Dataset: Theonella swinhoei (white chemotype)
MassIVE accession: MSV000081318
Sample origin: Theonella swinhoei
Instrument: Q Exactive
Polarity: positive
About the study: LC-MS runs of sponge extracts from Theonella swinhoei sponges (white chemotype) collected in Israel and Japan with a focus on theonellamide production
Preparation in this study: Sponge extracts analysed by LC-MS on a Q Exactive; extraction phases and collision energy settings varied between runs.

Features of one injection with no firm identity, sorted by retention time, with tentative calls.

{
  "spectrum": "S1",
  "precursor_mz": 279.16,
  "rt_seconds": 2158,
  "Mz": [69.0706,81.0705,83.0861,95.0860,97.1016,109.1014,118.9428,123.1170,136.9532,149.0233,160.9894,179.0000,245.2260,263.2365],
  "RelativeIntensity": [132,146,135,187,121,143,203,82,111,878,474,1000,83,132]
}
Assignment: By mass alone: 123.1170 C9H15+, 109.1014 C8H13+, 97.1016 C7H13+, 95.0860 C7H11+, 83.0861 C6H11+, 81.0705 C6H9+, 69.0706 C5H9+.

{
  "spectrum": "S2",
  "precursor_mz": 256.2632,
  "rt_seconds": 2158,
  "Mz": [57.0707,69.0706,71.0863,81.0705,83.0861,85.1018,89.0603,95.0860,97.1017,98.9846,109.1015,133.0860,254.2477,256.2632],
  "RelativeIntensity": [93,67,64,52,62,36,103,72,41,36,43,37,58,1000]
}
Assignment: By mass alone: 97.1017 C7H13+, 85.1018 C6H13+, 83.0861 C6H11+, 71.0863 C5H11+, 69.0706 C5H9+, 57.0707 C4H9+.

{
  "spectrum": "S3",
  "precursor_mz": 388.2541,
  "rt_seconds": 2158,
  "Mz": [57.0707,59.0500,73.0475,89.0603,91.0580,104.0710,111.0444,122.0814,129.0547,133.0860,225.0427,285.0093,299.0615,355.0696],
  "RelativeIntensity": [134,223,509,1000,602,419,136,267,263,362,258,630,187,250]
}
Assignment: By mass alone: 122.0814 C4H12NO3+, 111.0444 C6H7O2+, 104.0710 C4H10NO2+, 89.0603 C4H9O2+, 59.0500 C3H7O+, 57.0707 C4H9+.

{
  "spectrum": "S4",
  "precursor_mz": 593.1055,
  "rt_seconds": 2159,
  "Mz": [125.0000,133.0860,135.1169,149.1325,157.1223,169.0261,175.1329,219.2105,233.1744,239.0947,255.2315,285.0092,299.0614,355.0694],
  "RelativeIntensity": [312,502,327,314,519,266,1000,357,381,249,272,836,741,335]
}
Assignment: By mass alone: 149.1325 C11H17+, 135.1169 C10H15+.

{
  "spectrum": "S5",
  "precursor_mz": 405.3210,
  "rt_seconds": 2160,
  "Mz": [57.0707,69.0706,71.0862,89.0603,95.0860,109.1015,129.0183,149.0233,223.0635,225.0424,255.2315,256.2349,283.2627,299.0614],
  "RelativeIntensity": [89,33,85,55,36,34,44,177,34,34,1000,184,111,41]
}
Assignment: By mass alone: 89.0603 C4H9O2+, 71.0862 C5H11+, 57.0707 C4H9+.

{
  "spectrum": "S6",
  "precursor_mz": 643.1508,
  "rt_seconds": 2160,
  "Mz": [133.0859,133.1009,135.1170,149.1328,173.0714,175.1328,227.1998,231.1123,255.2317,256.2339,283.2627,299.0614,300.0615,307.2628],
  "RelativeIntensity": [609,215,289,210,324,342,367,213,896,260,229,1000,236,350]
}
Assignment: By mass alone: 149.1328 C11H17+, 135.1170 C10H15+.

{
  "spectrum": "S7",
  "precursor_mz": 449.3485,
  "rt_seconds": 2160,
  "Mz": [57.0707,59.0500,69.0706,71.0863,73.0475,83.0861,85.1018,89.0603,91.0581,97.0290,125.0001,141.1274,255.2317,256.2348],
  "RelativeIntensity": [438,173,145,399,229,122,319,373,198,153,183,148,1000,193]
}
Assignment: By mass alone: 97.0290 C5H5O2+, 89.0603 C4H9O2+, 85.1018 C6H13+, 83.0861 C6H11+, 71.0863 C5H11+, 69.0706 C5H9+, 59.0500 C3H7O+, 57.0707 C4H9+.

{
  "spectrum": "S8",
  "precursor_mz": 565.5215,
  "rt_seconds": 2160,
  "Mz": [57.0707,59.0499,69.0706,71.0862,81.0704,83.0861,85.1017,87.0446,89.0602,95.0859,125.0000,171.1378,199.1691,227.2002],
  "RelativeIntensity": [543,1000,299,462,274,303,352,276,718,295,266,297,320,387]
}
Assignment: By mass alone: 95.0859 C7H11+, 89.0602 C4H9O2+, 87.0446 C4H7O2+, 85.1017 C6H13+, 83.0861 C6H11+, 81.0704 C6H9+, 71.0862 C5H11+, 69.0706 C5H9+, 59.0499 C3H7O+, 57.0707 C4H9+.

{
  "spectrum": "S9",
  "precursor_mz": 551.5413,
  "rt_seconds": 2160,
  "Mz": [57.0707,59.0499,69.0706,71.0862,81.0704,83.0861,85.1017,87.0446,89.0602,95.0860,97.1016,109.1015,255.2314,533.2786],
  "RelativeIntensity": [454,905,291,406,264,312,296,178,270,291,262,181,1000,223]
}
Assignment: By mass alone: 109.1015 C8H13+, 97.1016 C7H13+, 95.0860 C7H11+, 89.0602 C4H9O2+, 87.0446 C4H7O2+, 85.1017 C6H13+, 83.0861 C6H11+, 81.0704 C6H9+, 71.0862 C5H11+, 69.0706 C5H9+, 59.0499 C3H7O+, 57.0707 C4H9+.

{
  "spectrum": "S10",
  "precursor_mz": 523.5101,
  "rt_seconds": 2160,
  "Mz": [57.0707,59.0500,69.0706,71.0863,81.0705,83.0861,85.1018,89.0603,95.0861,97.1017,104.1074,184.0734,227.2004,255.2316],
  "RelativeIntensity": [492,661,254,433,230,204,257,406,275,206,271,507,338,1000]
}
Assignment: By mass alone: 104.1074 C5H14NO+, 97.1017 C7H13+, 95.0861 C7H11+, 89.0603 C4H9O2+, 85.1018 C6H13+, 83.0861 C6H11+, 81.0705 C6H9+, 71.0863 C5H11+, 69.0706 C5H9+, 59.0500 C3H7O+, 57.0707 C4H9+.

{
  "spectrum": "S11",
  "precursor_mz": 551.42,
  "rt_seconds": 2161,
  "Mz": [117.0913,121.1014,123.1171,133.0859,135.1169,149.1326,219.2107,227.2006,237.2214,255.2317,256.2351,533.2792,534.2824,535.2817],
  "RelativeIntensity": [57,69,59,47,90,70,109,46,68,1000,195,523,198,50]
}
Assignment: By mass alone: 149.1326 C11H17+, 135.1169 C10H15+, 123.1171 C9H15+, 121.1014 C9H13+, 117.0913 C6H13O2+.

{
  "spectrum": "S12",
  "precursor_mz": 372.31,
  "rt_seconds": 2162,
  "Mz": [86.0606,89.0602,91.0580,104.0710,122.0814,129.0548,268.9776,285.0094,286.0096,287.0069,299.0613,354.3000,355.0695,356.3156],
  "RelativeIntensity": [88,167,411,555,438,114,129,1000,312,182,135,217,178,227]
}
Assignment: By mass alone: 122.0814 C4H12NO3+, 104.0710 C4H10NO2+, 89.0602 C4H9O2+, 86.0606 C4H8NO+.

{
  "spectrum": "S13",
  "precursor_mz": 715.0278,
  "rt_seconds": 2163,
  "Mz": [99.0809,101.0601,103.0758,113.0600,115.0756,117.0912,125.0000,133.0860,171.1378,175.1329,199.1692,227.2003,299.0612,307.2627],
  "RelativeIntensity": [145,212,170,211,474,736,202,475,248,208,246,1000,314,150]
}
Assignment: By mass alone: 115.0756 C6H11O2+, 113.0600 C6H9O2+, 103.0758 C5H11O2+, 101.0601 C5H9O2+, 99.0809 C6H11O+.

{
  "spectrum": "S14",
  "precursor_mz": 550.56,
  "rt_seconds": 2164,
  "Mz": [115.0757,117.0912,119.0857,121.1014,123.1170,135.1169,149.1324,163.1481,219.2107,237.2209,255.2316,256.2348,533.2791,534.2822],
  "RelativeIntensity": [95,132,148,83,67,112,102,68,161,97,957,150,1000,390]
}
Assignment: By mass alone: 163.1481 C12H19+, 149.1324 C11H17+, 135.1169 C10H15+, 123.1170 C9H15+, 121.1014 C9H13+, 119.0857 C9H11+, 115.0757 C6H11O2+.

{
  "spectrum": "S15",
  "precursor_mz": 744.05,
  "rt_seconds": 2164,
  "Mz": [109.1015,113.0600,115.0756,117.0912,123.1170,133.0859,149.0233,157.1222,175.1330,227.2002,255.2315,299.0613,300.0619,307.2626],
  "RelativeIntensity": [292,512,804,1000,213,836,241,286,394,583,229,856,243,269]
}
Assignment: By mass alone: 123.1170 C9H15+, 115.0756 C6H11O2+, 113.0600 C6H9O2+, 109.1015 C8H13+.

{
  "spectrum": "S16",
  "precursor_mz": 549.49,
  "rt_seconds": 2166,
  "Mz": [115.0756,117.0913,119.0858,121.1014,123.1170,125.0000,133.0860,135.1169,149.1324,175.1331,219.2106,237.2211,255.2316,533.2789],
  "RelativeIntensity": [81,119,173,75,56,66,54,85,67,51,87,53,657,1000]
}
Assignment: By mass alone: 149.1324 C11H17+, 135.1169 C10H15+, 123.1170 C9H15+, 121.1014 C9H13+, 119.0858 C9H11+, 117.0913 C6H13O2+, 115.0756 C6H11O2+.

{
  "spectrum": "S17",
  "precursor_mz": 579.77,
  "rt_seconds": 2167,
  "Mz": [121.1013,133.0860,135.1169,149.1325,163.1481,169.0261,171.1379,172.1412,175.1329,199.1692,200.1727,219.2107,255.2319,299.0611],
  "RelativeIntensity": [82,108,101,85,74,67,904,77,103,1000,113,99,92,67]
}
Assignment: By mass alone: 149.1325 C11H17+, 135.1169 C10H15+, 121.1013 C9H13+.

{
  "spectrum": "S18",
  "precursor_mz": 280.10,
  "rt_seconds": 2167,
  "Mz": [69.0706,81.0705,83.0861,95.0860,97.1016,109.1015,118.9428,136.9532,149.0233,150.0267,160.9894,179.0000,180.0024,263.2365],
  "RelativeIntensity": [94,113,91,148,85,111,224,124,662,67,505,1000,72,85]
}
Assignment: By mass alone: 109.1015 C8H13+, 97.1016 C7H13+, 95.0860 C7H11+, 83.0861 C6H11+, 81.0705 C6H9+, 69.0706 C5H9+.

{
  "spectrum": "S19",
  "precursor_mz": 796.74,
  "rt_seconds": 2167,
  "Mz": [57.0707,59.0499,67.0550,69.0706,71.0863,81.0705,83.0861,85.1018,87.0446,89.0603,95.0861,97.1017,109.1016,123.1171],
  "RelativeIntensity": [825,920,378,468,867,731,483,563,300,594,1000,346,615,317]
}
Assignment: By mass alone: 123.1171 C9H15+, 109.1016 C8H13+, 97.1017 C7H13+, 95.0861 C7H11+, 89.0603 C4H9O2+, 87.0446 C4H7O2+, 85.1018 C6H13+, 83.0861 C6H11+, 81.0705 C6H9+, 71.0863 C5H11+, 69.0706 C5H9+, 67.0550 C5H7+, 59.0499 C3H7O+, 57.0707 C4H9+.

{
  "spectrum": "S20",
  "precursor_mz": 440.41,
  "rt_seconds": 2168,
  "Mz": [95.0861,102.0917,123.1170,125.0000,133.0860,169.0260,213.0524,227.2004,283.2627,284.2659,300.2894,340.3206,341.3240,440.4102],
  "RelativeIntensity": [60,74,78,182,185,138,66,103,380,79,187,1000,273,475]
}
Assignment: By mass alone: 123.1170 C9H15+, 102.0917 C5H12NO+, 95.0861 C7H11+.

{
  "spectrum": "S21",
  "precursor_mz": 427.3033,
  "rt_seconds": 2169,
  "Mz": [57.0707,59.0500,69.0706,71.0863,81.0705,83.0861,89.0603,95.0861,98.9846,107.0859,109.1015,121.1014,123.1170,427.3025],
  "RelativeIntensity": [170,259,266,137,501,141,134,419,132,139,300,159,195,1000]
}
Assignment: By mass alone: 123.1170 C9H15+, 121.1014 C9H13+, 109.1015 C8H13+, 107.0859 C8H11+, 95.0861 C7H11+, 89.0603 C4H9O2+, 83.0861 C6H11+, 81.0705 C6H9+, 71.0863 C5H11+, 69.0706 C5H9+, 59.0500 C3H7O+, 57.0707 C4H9+.

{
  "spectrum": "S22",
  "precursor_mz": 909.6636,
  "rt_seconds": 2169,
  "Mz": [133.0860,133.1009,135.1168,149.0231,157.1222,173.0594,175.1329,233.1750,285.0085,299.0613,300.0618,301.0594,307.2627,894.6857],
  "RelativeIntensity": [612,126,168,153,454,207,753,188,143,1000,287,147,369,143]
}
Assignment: By mass alone: 135.1168 C10H15+.

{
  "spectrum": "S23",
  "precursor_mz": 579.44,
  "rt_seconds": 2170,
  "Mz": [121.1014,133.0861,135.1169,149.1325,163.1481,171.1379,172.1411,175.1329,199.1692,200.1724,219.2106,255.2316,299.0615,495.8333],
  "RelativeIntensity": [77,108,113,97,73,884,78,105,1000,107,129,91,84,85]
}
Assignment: By mass alone: 149.1325 C11H17+, 135.1169 C10H15+, 121.1014 C9H13+.

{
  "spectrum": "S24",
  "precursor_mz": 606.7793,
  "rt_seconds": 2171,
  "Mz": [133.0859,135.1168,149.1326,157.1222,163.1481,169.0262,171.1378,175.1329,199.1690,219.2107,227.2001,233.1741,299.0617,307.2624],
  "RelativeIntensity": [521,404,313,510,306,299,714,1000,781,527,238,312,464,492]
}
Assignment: By mass alone: 163.1481 C12H19+, 149.1326 C11H17+, 135.1168 C10H15+.

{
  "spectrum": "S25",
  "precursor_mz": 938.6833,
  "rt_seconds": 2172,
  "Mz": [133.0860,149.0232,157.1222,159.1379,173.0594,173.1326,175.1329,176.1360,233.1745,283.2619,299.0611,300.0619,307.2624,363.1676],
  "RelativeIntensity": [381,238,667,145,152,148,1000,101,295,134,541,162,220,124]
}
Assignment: By mass alone: 173.1326 C13H17+.

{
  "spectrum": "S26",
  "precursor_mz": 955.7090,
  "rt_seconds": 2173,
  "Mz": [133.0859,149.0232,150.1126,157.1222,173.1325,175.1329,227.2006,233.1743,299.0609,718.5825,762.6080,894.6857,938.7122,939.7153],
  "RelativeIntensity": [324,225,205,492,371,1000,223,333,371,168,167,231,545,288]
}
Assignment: By mass alone: 173.1325 C13H17+, 150.1126 C6H16NO3+.

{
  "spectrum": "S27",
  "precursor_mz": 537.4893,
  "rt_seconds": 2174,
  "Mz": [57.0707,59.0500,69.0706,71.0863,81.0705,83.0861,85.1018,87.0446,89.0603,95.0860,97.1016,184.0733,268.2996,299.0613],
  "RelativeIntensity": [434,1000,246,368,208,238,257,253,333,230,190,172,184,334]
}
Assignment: By mass alone: 97.1016 C7H13+, 95.0860 C7H11+, 89.0603 C4H9O2+, 87.0446 C4H7O2+, 85.1018 C6H13+, 83.0861 C6H11+, 81.0705 C6H9+, 71.0863 C5H11+, 69.0706 C5H9+, 59.0500 C3H7O+, 57.0707 C4H9+.

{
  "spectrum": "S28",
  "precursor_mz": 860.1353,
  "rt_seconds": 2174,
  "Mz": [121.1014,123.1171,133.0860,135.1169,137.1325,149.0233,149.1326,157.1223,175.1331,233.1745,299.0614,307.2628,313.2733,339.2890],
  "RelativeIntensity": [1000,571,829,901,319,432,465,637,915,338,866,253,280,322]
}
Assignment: By mass alone: 149.1326 C11H17+, 137.1325 C10H17+, 135.1169 C10H15+, 123.1171 C9H15+, 121.1014 C9H13+.

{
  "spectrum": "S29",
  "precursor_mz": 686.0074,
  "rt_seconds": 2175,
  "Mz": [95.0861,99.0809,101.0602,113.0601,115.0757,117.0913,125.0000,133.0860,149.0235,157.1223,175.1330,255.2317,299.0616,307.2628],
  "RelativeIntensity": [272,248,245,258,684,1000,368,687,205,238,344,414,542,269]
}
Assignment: By mass alone: 117.0913 C6H13O2+, 115.0757 C6H11O2+, 113.0601 C6H9O2+, 101.0602 C5H9O2+, 99.0809 C6H11O+, 95.0861 C7H11+.
